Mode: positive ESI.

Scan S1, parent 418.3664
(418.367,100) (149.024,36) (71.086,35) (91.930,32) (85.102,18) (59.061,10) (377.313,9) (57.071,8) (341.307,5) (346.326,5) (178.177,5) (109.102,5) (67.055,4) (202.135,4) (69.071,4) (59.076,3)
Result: Low-mass fragments fit 109.102 C8H13+, 85.102 C6H13+, 71.086 C5H11+, 69.071 C5H9+, 67.055 C5H7+, 59.061 C2H7N2+, 57.071 C4H9+. tR 7.2 min.

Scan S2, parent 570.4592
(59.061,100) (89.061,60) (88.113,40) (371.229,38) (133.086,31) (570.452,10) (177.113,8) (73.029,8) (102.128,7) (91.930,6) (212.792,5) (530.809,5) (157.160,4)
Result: Tentative composition C29H64NO9+. This spectrum alone may not be enough to confirm it. tR 7.6 min.
Assigned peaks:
  73.029 = C3H5O2+
  89.061 = C4H9O2+
  133.086 = C6H13O3+
  157.160 = C10H21O+
  177.113 = C8H17O4+
  371.229 = C16H35O9+ (C13H29N lost)

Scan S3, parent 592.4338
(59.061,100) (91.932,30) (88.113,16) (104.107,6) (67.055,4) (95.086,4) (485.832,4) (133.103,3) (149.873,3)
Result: Low-mass fragments fit 104.107 C5H14NO+, 88.113 C5H14N+, 59.061 C2H7N2+. tR 7.7 min.

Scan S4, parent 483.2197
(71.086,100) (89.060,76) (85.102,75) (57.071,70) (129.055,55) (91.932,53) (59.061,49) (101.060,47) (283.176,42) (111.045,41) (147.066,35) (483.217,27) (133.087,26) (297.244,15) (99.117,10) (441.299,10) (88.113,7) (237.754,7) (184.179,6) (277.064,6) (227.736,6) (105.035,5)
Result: Tentative formulas, best first: C19H35N2O12+ 0.15. Low-mass fragments fit 99.117 C7H15+, 89.060 C4H9O2+, 88.113 C5H14N+, 85.102 C6H13+, 71.086 C5H11+, 59.061 C2H7N2+, 57.071 C4H9+. Commonly read as 89.060 (polyethylene glycol unit), though other structures fit. tR 7.9 min.

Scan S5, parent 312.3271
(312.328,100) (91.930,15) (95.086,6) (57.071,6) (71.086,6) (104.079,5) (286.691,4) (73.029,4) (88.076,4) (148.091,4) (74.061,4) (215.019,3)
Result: Tentative composition C20H42NO+. A better scan would help confirm this. tR 8.2 min.

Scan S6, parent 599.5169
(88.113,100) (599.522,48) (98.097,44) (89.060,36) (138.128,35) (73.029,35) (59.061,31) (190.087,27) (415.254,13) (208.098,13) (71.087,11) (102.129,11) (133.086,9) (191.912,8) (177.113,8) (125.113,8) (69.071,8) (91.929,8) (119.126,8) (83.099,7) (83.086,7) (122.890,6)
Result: Tentative formulas, best first: C38H67N2O3+ 0.09. Low-mass fragments fit 102.129 C6H16N+, 98.097 C6H12N+, 89.060 C4H9O2+, 88.113 C5H14N+, 83.086 C6H11+, 73.029 C3H5O2+, 71.087 C5H11+, 69.071 C5H9+, 59.061 C2H7N2+. Commonly read as 89.060 (polyethylene glycol unit), though other structures fit. tR 8.2 min.

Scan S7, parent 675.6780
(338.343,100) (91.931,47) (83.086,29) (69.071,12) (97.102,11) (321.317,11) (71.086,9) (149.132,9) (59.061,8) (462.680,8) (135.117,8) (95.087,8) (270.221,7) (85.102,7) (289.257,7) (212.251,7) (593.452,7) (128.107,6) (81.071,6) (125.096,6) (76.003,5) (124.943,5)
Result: Composition C44H87N2O2+; not identified further. A better scan would help confirm this. tR 8.2 min.
Assigned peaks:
  59.061 = C2H7N2+
  69.071 = C5H9+
  71.086 = C5H11+
  81.071 = C6H9+
  83.086 = C6H11+
  85.102 = C6H13+
  95.087 = C7H11+
  97.102 = C7H13+
  125.096 = C8H13O+
  128.107 = C7H14NO+
  135.117 = C10H15+
  149.132 = C11H17+
  270.221 = C19H28N+
  321.317 = C22H41O+
  338.343 = C22H44NO+

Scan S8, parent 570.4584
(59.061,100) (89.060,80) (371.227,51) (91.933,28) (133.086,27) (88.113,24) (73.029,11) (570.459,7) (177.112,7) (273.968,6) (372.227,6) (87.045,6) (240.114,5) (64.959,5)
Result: Tentative composition C29H64NO9+. This spectrum alone may not be enough to confirm it. tR 8.6 min.
Assigned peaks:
  73.029 = C3H5O2+
  87.045 = C4H7O2+
  89.060 = C4H9O2+
  133.086 = C6H13O3+
  177.112 = C8H17O4+
  371.227 = C16H35O9+ (C13H29N lost)
  372.227 = C15H34NO9+ (C14H30 lost)
  570.459 = C29H64NO9+ (precursor)

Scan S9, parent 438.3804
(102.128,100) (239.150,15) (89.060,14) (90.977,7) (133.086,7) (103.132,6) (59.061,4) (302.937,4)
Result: Tentative composition C23H52NO6+. Class: Organooxygen compounds. tR 8.8 min.
Assigned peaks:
  239.150 = C10H23O6+ (C13H29N lost)

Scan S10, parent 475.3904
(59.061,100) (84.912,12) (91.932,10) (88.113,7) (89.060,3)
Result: Tentative formulas, best first: C29H51N2O3+ 0.48. Low-mass fragments fit 88.113 C5H14N+, 59.061 C2H7N2+. tR 9.0 min.

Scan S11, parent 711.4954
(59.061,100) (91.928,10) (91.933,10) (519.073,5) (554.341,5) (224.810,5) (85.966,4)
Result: Tentative composition C40H72O8P+. This ion alone may not settle the call. Some main peaks are unassigned, so the spectrum may be mixed. tR 9.4 min.

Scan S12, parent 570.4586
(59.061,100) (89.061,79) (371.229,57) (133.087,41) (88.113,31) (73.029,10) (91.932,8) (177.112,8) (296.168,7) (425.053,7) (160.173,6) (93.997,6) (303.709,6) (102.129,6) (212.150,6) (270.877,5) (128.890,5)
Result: Tentative composition C29H64NO9+. This spectrum alone may not be enough to confirm it. tR 9.4 min.
Assigned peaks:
  73.029 = C3H5O2+
  89.061 = C4H9O2+
  133.087 = C6H13O3+
  177.112 = C8H17O4+
  371.229 = C16H35O9+ (C13H29N lost)

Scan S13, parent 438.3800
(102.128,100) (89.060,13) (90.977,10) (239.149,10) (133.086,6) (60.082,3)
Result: Tentative composition C23H52NO6+. Class: Organooxygen compounds. tR 9.7 min.
Assigned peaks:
  239.149 = C10H23O6+ (C13H29N lost)

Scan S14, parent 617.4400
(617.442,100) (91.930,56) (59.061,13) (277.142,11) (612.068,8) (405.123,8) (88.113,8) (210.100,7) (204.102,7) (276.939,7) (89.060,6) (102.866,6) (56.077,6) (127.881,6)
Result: Low-mass fragments fit 89.060 C4H9O2+, 88.113 C5H14N+, 59.061 C2H7N2+. tR 9.8 min.

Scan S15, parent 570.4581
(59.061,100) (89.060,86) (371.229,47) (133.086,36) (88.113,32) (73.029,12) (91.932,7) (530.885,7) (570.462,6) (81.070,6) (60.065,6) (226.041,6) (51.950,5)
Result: Low-mass fragments fit 89.060 C4H9O2+, 88.113 C5H14N+, 81.070 C6H9+, 73.029 C3H5O2+, 59.061 C2H7N2+. Commonly read as 89.060 (polyethylene glycol unit), though other structures fit. tR 10.2 min.

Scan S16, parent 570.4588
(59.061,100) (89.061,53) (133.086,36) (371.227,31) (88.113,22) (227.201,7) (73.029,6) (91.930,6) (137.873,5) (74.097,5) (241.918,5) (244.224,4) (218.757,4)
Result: Low-mass fragments fit 89.061 C4H9O2+, 88.113 C5H14N+, 73.029 C3H5O2+, 59.061 C2H7N2+. Commonly read as 89.061 (polyethylene glycol unit), though other structures fit. tR 10.9 min.

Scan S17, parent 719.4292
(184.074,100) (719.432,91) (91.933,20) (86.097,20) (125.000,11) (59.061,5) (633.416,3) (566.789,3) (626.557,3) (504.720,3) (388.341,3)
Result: Low-mass fragments fit 86.097 C5H12N+, 59.061 C2H7N2+. tR 11.1 min.

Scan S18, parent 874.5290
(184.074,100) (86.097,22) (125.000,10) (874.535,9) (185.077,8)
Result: Tentative composition C48H77NO11P+. Class: Glycerophospholipids. tR 11.2 min.
Assigned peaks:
  86.097 = C5H12N+
  125.000 = C2H6O4P+
  184.074 = C5H15NO4P+
  874.535 = C48H77NO11P+ (precursor)

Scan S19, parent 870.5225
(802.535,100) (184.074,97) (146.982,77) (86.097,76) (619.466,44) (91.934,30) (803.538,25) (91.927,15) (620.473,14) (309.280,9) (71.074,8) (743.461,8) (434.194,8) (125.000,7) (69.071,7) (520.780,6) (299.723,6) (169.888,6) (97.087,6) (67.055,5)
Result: Low-mass fragments fit 86.097 C5H12N+, 69.071 C5H9+, 67.055 C5H7+. tR 11.3 min.

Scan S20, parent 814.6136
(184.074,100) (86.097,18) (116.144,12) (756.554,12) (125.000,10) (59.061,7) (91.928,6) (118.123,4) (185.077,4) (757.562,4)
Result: Low-mass fragments fit 116.144 C7H18N+, 86.097 C5H12N+, 59.061 C2H7N2+. tR 11.4 min.

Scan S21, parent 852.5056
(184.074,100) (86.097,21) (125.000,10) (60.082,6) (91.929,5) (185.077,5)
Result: Low-mass fragments fit 86.097 C5H12N+, 60.082 C3H10N+. tR 11.4 min.

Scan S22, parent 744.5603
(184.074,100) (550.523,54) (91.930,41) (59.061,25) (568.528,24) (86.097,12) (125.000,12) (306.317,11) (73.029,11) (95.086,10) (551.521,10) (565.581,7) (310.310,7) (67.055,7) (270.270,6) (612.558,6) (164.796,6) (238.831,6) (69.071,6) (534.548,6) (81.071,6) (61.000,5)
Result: Likely formula C41H78NO8P ([M+H]+, ion C41H79NO8P+). Class: Glycerophospholipids. A better scan would help confirm this. tR 11.4 min.
Assigned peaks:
  67.055 = C5H7+
  69.071 = C5H9+
  73.029 = C3H5O2+
  81.071 = C6H9+
  86.097 = C5H12N+
  95.086 = C7H11+
  125.000 = C2H6O4P+
  184.074 = C5H15NO4P+
  306.317 = C21H40N+
  310.310 = C20H40NO+
  550.523 = C35H68NO3+ (C6H11O5P lost)
  551.521 = C39H67O+ (C2H12NO7P lost)
  612.558 = C37H74NO5+ (C4H5O3P lost)

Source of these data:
Sample origin: Homo sapiens
MS platform: Q-Exactive
Preparation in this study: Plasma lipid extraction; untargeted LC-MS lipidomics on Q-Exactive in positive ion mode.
Clinical group: normal control
Material: plasma
Method: positive mode LC-MS, Q-Exactive
Title: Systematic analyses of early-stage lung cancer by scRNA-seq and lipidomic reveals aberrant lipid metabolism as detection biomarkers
